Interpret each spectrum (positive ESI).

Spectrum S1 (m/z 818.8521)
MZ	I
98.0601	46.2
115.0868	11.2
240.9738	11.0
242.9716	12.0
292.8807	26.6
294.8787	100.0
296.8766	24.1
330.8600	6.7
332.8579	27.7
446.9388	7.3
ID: Small ions: 115.0868 C5H11N2O+, 98.0601 C5H8NO+.

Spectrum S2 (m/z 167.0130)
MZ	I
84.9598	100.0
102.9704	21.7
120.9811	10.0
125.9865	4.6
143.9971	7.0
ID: Reads as inorganic or metal-containing ion. Confidence 0.80.

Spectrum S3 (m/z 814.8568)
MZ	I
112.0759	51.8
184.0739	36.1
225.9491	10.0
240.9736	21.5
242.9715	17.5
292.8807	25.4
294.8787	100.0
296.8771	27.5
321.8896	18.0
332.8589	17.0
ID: Small ions: 112.0759 C6H10NO+.

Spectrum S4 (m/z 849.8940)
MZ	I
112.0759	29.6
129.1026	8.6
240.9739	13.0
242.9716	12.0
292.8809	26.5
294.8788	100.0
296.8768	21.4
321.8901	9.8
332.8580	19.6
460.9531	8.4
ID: Small ions: 129.1026 C6H13N2O+, 112.0759 C6H10NO+.

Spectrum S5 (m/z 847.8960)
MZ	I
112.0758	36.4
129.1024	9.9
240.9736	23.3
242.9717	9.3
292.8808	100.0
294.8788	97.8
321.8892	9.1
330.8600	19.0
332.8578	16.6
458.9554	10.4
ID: Small ions: 129.1024 C6H13N2O+, 112.0758 C6H10NO+.

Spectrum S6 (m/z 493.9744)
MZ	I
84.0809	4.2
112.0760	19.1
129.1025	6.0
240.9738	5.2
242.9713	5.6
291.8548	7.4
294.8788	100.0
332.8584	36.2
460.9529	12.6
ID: Reads as inorganic or metal-containing ion. Confidence 0.80.

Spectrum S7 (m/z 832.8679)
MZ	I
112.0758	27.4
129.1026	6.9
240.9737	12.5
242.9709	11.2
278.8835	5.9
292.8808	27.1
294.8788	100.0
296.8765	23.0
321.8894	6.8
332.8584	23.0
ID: Small ions: 129.1026 C6H13N2O+, 112.0758 C6H10NO+.

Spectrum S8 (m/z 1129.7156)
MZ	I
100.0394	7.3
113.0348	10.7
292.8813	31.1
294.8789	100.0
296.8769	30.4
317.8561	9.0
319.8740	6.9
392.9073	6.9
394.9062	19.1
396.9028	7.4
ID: Small ions: 113.0348 C4H5N2O2+, 100.0394 C4H6NO2+.

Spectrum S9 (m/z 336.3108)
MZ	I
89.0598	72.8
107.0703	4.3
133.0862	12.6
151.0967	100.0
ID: [M+NH4]+ of C18H38O4; probably Triethylene Glycol Monododecyl Ether, CCCCCCCCCCCCOCCOCCOCCO or a near isomer. Class: Organooxygen compounds. Confidence 0.71.
Chance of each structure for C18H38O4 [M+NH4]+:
- 0.71 Triethylene Glycol Monododecyl Ether, CCCCCCCCCCCCOCCOCCOCCO
- 0.06 2-[2-[2-(10-methylundecoxy)ethoxy]ethoxy]ethanol, CC(C)CCCCCCCCCOCCOCCOCCO
- 0.05 2-[2-[2-(3-methylundecoxy)ethoxy]ethoxy]ethanol, CCCCCCCCC(C)CCOCCOCCOCCO
- 0.04 2-[2-[2-(9-methylundecoxy)ethoxy]ethoxy]ethanol, CCC(C)CCCCCCCCOCCOCCOCCO
- 0.03 2-[2-[2-(5-methylundecoxy)ethoxy]ethoxy]ethanol, CCCCCCC(C)CCCCOCCOCCOCCO
- 0.11 not listed
Fragment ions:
- m/z 151.0967 C6H15O4+
- m/z 107.0703 C4H11O3+

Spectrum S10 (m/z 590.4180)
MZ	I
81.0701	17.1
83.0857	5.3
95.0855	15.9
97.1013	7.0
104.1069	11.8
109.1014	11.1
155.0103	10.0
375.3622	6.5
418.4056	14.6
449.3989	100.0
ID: Ion C31H61NO7P+, likely [M+H]+ of C31H60NO7P; structure open. Confidence 0.95.
Fragment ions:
- m/z 449.3989 C29H53O3+
- m/z 418.4056 C28H52NO+
- m/z 375.3622 C26H47O+
- m/z 155.0103 C3H8O5P+
- m/z 109.1014 C8H13+
- m/z 104.1069 C5H14NO+
- m/z 97.1013 C7H13+
- m/z 95.0855 C7H11+
- m/z 83.0857 C6H11+
- m/z 81.0701 C6H9+

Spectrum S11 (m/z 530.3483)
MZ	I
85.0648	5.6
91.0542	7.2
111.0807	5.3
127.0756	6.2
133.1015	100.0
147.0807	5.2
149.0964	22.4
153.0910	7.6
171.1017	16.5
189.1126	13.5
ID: Ion C31H48NO6+, likely [M+NH4]+ of C31H44O6; structure open. Class: Benzene and substituted derivatives. Confidence 0.89.
Fragment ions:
- m/z 189.1126 C9H17O4+
- m/z 171.1017 C9H15O3+
- m/z 153.0910 C9H13O2+
- m/z 149.0964 C10H13O+
- m/z 147.0807 C10H11O+
- m/z 133.1015 C10H13+
- m/z 127.0756 C7H11O2+
- m/z 111.0807 C7H11O+
- m/z 91.0542 C7H7+
- m/z 85.0648 C5H9O+

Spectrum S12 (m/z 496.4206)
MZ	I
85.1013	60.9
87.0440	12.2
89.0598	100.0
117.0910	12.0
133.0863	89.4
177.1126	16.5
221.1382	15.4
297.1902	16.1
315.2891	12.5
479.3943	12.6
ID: [M+NH4]+ of C26H54O7; a weak lead is 3,6,9,12,15,18-Hexaoxadotriacontan-1-ol, CCCCCCCCCCCCCCOCCOCCOCCOCCOCCOCCO or something close to it. Confidence 0.56.
Chance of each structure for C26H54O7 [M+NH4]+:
- 0.56 3,6,9,12,15,18-Hexaoxadotriacontan-1-ol, CCCCCCCCCCCCCCOCCOCCOCCOCCOCCOCCO
- 0.44 not listed
Fragment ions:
- m/z 479.3943 C26H55O7+ (NH3 lost)
- m/z 117.0910 C6H13O2+
- m/z 87.0440 C4H7O2+
- m/z 85.1013 C6H13+

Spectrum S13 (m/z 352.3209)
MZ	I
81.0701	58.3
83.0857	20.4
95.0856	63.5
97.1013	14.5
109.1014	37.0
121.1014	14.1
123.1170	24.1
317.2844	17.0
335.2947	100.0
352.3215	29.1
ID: A weak lead: FA 22:3, C22H38O2, [M+NH4]+. Confidence 0.55.
Fragment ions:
- m/z 352.3215 C22H42NO2+ precursor
- m/z 335.2947 C22H39O2+ (NH3 lost)
- m/z 317.2844 C22H37O+ (H2O + NH3 lost)
- m/z 123.1170 C9H15+
- m/z 121.1014 C9H13+
- m/z 109.1014 C8H13+
- m/z 97.1013 C7H13+
- m/z 95.0856 C7H11+
- m/z 83.0857 C6H11+
- m/z 81.0701 C6H9+

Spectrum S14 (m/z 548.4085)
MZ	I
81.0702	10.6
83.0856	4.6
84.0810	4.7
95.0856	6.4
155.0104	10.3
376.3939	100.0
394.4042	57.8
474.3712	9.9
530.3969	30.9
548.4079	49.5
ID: A weak lead: LPE O-24:2, C29H58NO6P, [M+H]+. This scan alone may not settle the call. Confidence 0.78.
Fragment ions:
- m/z 548.4079 C29H59NO6P+ precursor
- m/z 530.3969 C29H57NO5P+ (H2O lost)
- m/z 474.3712 C26H53NO4P+ (C3H6O2 lost)
- m/z 394.4042 C26H52NO+
- m/z 376.3939 C26H50N+
- m/z 155.0104 C3H8O5P+
- m/z 95.0856 C7H11+
- m/z 84.0810 C5H10N+
- m/z 83.0856 C6H11+
- m/z 81.0702 C6H9+

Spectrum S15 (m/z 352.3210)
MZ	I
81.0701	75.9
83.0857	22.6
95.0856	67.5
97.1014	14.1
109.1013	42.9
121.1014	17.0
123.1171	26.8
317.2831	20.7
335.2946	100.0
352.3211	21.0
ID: A weak lead: FA 22:3, C22H38O2, [M+NH4]+. Confidence 0.55.
Fragment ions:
- m/z 352.3211 C22H42NO2+ precursor
- m/z 335.2946 C22H39O2+ (NH3 lost)
- m/z 123.1171 C9H15+
- m/z 121.1014 C9H13+
- m/z 109.1013 C8H13+
- m/z 97.1014 C7H13+
- m/z 95.0856 C7H11+
- m/z 83.0857 C6H11+
- m/z 81.0701 C6H9+

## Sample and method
Mass spectrometer: Q Exactive
Preparation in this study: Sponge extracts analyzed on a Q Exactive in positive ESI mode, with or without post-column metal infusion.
Sample metadata: method: positive mode, V/Ca/Mg infusion; material: sponge extract
Data set: 06102022 QE pos-mode
